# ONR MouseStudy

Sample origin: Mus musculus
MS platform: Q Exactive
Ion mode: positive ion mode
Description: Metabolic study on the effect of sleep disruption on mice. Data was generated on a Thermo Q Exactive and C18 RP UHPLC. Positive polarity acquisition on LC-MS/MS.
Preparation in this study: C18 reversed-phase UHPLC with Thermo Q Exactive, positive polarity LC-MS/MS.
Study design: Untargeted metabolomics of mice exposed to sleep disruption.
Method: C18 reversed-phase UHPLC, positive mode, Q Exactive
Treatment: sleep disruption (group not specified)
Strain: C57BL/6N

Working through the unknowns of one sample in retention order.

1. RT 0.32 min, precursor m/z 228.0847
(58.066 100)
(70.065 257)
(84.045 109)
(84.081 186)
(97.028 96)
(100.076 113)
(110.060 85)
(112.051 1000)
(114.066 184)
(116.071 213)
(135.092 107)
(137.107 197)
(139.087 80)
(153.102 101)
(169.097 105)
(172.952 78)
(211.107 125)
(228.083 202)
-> Ranked ion formulas (unconfirmed): C10H14NO5+ (66% of fragment height). Top candidate: [M+H]+ of C10H13NO5. If C10H14NO5+: fragments: 116.071 C5H10NO2+, 110.060 C6H8NO+, 100.076 C5H10NO+, 97.028 C5H5O2+, 84.081 C5H10N+, 84.045 C4H6NO+, 70.065 C4H8N+, 58.066 C3H8N+.

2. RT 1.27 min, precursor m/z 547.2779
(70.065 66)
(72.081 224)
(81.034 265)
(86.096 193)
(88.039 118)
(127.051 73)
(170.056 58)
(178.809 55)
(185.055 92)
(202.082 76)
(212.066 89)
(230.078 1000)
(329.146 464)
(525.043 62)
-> By mass alone: 88.039 C3H6NO2+, 86.096 C5H12N+, 72.081 C4H10N+, 70.065 C4H8N+. Possible markers: 86.096 (leucine or isoleucine immonium).

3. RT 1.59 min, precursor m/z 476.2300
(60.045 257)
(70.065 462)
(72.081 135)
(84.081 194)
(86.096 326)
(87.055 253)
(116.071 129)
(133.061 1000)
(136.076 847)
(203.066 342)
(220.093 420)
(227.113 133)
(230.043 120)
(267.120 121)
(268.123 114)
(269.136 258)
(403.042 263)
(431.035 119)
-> By mass alone: 116.071 C5H10NO2+, 87.055 C3H7N2O+, 86.096 C5H12N+, 84.081 C5H10N+, 72.081 C4H10N+, 70.065 C4H8N+, 60.045 C2H6NO+. Possible markers: 86.096 (leucine or isoleucine immonium), 84.081 (lysine or pipecolate immonium), 70.065 (proline immonium).

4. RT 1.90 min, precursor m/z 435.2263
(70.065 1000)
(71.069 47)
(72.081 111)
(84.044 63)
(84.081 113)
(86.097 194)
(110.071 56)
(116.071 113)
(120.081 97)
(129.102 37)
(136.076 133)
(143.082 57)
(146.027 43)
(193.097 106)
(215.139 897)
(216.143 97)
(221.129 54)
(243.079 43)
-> By mass alone: 120.081 C8H10N+, 116.071 C5H10NO2+, 86.097 C5H12N+, 84.081 C5H10N+, 84.044 C4H6NO+, 72.081 C4H10N+, 70.065 C4H8N+. Possible markers: 86.097 (leucine or isoleucine immonium), 70.065 (proline immonium).

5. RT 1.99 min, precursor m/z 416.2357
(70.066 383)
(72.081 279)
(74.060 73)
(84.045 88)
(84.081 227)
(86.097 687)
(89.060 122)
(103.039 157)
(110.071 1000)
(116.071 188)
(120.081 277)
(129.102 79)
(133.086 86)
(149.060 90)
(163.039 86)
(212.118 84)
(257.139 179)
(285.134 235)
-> By mass alone: 120.081 C8H10N+, 116.071 C5H10NO2+, 103.039 C4H7O3+, 89.060 C4H9O2+, 86.097 C5H12N+, 84.081 C5H10N+, 84.045 C4H6NO+, 74.060 C3H8NO+, 72.081 C4H10N+, 70.066 C4H8N+. Possible markers: 120.081 (phenylalanine immonium), 86.097 (leucine or isoleucine immonium), 84.081 (lysine or pipecolate immonium).

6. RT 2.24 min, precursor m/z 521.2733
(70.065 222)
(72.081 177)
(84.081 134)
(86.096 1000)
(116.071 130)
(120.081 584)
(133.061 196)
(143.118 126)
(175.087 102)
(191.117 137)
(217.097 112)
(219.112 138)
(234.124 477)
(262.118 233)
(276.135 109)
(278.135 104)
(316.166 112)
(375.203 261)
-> Ion formula probably C24H37N6O7+. (p = 0.71).
Peaks: 375.203: C19H27N4O4+ | 316.166: C17H22N3O3+ | 278.135: C10H20N3O6+ | 276.135: C14H18N3O3+ | 262.118: C13H16N3O3+ | 234.124: C12H16N3O2+ | 219.112: C12H15N2O2+ | 217.097: C12H13N2O2+ | 191.117: C11H15N2O+ | 175.087: C10H11N2O+ | 143.118: C7H15N2O+ | 133.061: C4H9N2O3+ | 120.081: C8H10N+ | 116.071: C5H10NO2+ | 86.096: C5H12N+ | 84.081: C5H10N+ | 72.081: C4H10N+ | 70.065: C4H8N+

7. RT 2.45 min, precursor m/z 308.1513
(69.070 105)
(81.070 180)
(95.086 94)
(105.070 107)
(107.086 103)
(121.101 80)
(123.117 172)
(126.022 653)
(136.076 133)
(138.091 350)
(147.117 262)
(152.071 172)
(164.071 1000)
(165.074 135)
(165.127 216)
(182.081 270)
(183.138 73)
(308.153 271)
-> Likely formula C13H25NO5S ([M+H]+, ion C13H26NO5S+). (p = 0.83).
Peaks: 308.153: precursor | 183.138: C11H19O2+ | 165.127: C11H17O+ | 164.071: C9H10NO2+ | 152.071: C8H10NO2+ | 147.117: C11H15+ | 138.091: C8H12NO+ | 136.076: C8H10NO+ | 126.022: C2H8NO3S+ | 123.117: C9H15+ | 107.086: C8H11+ | 105.070: C8H9+ | 95.086: C7H11+ | 81.070: C6H9+ | 69.070: C5H9+

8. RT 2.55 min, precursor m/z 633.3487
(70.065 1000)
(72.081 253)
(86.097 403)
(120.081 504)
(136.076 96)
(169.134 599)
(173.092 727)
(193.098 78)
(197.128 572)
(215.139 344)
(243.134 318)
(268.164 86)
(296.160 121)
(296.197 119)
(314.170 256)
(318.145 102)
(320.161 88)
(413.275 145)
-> By mass alone: 120.081 C8H10N+, 86.097 C5H12N+, 72.081 C4H10N+, 70.065 C4H8N+. Possible markers: 120.081 (phenylalanine immonium), 86.097 (leucine or isoleucine immonium), 70.065 (proline immonium).
